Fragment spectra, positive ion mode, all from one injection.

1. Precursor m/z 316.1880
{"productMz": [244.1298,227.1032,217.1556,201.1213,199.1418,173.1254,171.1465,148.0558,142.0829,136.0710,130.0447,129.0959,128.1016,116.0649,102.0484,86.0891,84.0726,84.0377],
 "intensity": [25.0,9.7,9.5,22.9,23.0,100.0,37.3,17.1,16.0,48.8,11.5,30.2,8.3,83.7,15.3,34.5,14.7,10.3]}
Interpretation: The ion is C14H26N3O5+. A better scan would help confirm this. Some main peaks are unassigned, so the spectrum may be mixed. Observed at 95 s.

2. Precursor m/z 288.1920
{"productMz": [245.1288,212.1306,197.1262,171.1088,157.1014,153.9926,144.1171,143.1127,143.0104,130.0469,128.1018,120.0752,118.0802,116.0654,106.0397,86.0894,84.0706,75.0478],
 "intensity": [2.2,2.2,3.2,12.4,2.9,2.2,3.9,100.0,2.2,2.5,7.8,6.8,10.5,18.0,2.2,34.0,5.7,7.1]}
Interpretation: Likely formula C13H25N3O4 ([M+H]+, ion C13H26N3O4+). Some main peaks are unassigned, so the spectrum may be mixed. Observed at 95 s.

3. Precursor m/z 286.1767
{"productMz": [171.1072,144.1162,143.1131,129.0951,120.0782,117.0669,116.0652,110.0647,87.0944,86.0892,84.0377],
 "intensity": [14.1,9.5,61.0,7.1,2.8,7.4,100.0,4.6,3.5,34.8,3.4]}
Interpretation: Tentative composition C13H24N3O4+. A better scan would help confirm this. Some main peaks are unassigned, so the spectrum may be mixed. Observed at 98 s.

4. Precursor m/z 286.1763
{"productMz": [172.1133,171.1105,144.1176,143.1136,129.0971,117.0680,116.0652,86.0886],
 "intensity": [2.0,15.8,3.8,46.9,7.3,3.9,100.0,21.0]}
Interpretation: Likely formula C13H23N3O4 ([M+H]+, ion C13H24N3O4+). Some main peaks are unassigned, so the spectrum may be mixed. Observed at 99 s.

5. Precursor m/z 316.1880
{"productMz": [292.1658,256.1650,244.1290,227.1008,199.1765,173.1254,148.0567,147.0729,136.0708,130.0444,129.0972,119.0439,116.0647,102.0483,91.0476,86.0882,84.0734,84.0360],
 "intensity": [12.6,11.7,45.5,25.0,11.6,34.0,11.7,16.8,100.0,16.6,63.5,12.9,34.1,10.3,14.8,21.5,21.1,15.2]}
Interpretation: Tentative composition C14H26N3O5+. A better scan would help confirm this. Some main peaks are unassigned, so the spectrum may be mixed. Observed at 99 s.

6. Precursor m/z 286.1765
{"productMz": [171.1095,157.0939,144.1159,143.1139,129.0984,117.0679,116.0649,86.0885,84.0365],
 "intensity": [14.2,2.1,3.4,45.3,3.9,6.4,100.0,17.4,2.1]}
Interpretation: Likely formula C13H23N3O4 ([M+H]+, ion C13H24N3O4+). Some main peaks are unassigned, so the spectrum may be mixed. Observed at 99 s.

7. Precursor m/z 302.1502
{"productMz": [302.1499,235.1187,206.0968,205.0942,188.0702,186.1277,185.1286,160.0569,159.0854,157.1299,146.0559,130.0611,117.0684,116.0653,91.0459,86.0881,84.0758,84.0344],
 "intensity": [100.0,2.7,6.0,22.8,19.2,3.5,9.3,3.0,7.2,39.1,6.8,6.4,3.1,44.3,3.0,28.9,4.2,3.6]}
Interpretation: The ion is C16H20N3O3+. Some main peaks are unassigned, so the spectrum may be mixed. Observed at 100 s.

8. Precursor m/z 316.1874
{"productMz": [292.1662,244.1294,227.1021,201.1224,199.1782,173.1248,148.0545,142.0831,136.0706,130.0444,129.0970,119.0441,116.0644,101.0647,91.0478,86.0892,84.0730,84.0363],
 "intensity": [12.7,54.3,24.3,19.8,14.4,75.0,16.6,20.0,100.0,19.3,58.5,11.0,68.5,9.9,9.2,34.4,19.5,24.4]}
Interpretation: Tentative composition C14H26N3O5+. A better scan would help confirm this. Some main peaks are unassigned, so the spectrum may be mixed. Observed at 100 s.

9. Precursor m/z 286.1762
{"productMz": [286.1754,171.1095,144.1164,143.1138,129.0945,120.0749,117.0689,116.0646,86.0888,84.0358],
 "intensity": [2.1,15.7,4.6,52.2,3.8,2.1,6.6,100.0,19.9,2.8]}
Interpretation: Likely formula C13H23N3O4 ([M+H]+, ion C13H24N3O4+). Some main peaks are unassigned, so the spectrum may be mixed. Observed at 100 s.

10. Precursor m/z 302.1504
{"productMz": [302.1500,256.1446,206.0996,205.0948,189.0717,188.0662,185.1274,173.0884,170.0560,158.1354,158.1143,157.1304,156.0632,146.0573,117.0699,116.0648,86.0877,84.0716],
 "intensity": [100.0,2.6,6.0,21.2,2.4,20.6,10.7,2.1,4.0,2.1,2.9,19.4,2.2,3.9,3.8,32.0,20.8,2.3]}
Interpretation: The ion is C16H20N3O3+. A better scan would help confirm this. Some main peaks are unassigned, so the spectrum may be mixed. Observed at 100 s.

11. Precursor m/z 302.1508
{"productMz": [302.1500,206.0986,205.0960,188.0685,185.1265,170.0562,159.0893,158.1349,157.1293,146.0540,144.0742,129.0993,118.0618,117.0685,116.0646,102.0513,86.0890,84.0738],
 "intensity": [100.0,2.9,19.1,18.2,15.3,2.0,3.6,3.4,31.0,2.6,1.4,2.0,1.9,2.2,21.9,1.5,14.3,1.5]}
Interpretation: The ion is C16H20N3O3+. A better scan would help confirm this. Observed at 101 s.

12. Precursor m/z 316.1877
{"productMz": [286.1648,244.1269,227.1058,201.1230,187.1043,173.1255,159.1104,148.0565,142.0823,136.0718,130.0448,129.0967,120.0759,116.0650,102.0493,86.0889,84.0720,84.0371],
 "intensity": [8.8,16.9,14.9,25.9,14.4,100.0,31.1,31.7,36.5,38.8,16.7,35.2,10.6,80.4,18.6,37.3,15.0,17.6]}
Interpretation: Tentative composition C14H26N3O5+. A better scan would help confirm this. Some main peaks are unassigned, so the spectrum may be mixed. Observed at 101 s.

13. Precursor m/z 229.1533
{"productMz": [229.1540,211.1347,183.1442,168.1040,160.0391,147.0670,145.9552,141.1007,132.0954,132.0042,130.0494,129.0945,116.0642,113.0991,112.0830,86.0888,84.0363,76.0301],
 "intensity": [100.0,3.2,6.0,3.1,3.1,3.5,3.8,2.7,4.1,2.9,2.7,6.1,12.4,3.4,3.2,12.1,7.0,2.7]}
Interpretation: Tentative composition C11H21N2O3+. The call may need more than this one scan. Observed at 102 s.

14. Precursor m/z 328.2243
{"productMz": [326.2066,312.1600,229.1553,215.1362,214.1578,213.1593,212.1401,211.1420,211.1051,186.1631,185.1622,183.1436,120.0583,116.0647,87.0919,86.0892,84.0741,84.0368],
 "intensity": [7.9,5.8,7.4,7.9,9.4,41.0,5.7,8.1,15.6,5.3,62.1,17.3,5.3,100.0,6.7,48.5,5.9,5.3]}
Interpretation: Tentative composition C16H30N3O4+. A better scan would help confirm this. Some main peaks are unassigned, so the spectrum may be mixed. Observed at 102 s.

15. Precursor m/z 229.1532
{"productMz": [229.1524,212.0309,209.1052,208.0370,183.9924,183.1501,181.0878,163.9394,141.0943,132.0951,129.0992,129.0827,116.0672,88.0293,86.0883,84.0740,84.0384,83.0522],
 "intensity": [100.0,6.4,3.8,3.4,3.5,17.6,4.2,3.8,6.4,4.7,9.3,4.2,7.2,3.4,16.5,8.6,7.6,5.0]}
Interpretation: Tentative composition C11H21N2O3+. The call may need more than this one scan. Observed at 103 s.

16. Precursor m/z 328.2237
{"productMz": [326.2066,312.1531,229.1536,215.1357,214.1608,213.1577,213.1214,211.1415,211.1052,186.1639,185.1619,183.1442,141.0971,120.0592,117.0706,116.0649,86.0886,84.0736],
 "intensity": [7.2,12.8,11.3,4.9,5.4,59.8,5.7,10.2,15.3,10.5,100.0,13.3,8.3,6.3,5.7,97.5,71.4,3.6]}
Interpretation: Tentative composition C16H30N3O4+. A better scan would help confirm this. Some main peaks are unassigned, so the spectrum may be mixed. Observed at 103 s.

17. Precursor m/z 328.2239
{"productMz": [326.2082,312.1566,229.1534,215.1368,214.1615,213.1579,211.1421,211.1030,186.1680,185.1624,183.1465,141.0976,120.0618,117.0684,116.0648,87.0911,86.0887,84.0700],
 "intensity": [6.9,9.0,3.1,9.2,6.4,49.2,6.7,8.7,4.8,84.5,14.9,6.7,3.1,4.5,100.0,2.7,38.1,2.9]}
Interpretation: The ion is C16H30N3O4+. A better scan would help confirm this. Observed at 104 s.

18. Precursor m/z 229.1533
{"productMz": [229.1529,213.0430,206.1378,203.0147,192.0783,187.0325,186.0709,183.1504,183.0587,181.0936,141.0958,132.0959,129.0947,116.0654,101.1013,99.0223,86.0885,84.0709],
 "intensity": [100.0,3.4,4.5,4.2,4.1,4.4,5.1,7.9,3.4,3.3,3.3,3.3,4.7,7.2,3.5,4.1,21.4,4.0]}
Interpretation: Tentative composition C11H21N2O3+. This ion alone may not settle the call. Observed at 104 s.

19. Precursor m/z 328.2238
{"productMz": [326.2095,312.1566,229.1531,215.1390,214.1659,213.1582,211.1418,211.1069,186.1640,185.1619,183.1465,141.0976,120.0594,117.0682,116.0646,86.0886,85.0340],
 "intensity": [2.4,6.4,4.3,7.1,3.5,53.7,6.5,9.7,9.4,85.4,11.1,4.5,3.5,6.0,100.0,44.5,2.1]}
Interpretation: The ion is C16H30N3O4+. A better scan would help confirm this. Observed at 105 s.

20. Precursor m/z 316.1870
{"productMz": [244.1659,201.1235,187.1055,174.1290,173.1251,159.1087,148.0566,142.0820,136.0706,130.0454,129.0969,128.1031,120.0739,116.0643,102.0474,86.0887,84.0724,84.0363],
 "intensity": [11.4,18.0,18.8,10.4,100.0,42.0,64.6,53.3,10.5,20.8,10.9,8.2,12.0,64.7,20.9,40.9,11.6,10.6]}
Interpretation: Tentative composition C14H26N3O5+. A better scan would help confirm this. Some main peaks are unassigned, so the spectrum may be mixed. Observed at 106 s.

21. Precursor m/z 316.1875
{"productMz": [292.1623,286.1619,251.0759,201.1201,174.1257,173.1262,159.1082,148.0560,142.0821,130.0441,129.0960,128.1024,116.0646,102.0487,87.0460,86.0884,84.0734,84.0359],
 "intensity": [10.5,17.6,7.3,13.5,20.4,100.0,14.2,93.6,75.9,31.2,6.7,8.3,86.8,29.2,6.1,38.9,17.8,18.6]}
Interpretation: Tentative composition C14H26N3O5+. A better scan would help confirm this. Some main peaks are unassigned, so the spectrum may be mixed. Observed at 107 s.

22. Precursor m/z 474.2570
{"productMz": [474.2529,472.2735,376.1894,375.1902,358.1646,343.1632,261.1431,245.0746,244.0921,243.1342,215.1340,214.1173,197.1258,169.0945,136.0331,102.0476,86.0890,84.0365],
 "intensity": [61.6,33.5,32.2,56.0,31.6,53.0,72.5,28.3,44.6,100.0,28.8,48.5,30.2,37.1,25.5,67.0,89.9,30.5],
 "ann": ["C20H36N5O8+ (precursor)","","","","C18H22N4O4+•","C19H23N2O4+","C11H21N2O5+","","C9H14N3O5+","C11H19N2O4+","","C9H16N3O3+","C8H15N5O+•","C6H11N5O+•","","","",""]}
Interpretation: Likely formula C20H35N5O8 ([M+H]+, ion C20H36N5O8+). A better scan would help confirm this. Observed at 107 s.

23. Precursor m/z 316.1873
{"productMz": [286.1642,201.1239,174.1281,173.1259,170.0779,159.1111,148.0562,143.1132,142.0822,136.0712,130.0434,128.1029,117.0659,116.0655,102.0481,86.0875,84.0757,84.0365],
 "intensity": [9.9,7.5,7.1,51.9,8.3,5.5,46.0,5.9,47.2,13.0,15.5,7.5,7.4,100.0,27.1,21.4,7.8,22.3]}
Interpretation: Likely formula C14H25N3O5 ([M+H]+, ion C14H26N3O5+). Some main peaks are unassigned, so the spectrum may be mixed. Observed at 108 s.

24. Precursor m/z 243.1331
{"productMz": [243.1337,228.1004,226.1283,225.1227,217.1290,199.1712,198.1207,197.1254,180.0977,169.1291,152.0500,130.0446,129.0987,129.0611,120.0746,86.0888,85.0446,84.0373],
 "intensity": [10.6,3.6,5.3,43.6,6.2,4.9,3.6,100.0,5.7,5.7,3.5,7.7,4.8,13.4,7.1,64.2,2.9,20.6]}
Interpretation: The ion is C11H19N2O4+. A better scan would help confirm this. Observed at 108 s.

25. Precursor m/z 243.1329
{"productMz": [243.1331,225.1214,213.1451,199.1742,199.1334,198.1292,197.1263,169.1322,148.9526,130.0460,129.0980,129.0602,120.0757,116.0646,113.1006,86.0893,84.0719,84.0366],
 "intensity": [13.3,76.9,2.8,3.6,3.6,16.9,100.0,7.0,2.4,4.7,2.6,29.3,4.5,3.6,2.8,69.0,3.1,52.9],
 "ann": ["C11H19N2O4+ (precursor)","C11H17N2O3+ (H2O lost)","","","","","C10H17N2O2+ (CH2O2 lost)","C9H17N2O+ (C2H2O3 lost)","","","","","","","","","",""]}
Interpretation: Likely formula C11H18N2O4 ([M+H]+, ion C11H19N2O4+). A better scan would help confirm this. Observed at 109 s.
Chance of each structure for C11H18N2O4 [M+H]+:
PyroglutamylIsoleucine, CCC(C)C(NC(=O)C1CCC(=O)N1)C(=O)O 8%
Pyroglutamylleucine, CC(C)CC(NC(=O)C1CCC(=O)N1)C(=O)O 4%
none of these 88%

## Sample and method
Study organism: Homo sapiens
Instrument: maXis
Study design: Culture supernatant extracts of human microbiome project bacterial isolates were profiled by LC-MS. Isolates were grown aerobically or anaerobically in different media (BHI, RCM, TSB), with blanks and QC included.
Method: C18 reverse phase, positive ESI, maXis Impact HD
Medium: tryptic soy broth
Setting: aerobic
Extract: SPE, 100% methanol elution
Material: culture supernatant
Strain: Bacteroides sp. 3 1 19
Data set: HMP cultures full set
